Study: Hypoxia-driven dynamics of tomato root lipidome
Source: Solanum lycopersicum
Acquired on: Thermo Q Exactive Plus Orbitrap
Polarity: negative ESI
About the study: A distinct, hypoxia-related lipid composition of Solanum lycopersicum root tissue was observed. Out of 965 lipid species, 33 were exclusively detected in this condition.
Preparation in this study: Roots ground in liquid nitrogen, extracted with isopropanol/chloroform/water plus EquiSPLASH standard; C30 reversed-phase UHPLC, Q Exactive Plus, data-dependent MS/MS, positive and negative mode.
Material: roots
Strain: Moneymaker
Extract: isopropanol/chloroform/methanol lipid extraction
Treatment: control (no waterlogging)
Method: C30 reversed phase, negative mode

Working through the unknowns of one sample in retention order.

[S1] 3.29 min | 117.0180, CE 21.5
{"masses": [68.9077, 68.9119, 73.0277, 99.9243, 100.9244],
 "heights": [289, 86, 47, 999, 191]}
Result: Likely inorganic or metal-containing ion. (p = 0.80) The spectrum may be mixed.

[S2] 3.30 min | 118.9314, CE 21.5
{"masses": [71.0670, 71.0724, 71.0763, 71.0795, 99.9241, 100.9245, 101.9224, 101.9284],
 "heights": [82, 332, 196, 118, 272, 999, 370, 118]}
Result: Likely inorganic or metal-containing ion. (p = 0.80) The spectrum may be mixed.

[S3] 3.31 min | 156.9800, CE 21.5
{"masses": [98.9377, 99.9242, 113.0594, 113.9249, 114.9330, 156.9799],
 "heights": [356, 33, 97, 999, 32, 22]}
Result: Likely inorganic or metal-containing ion. (p = 0.80)
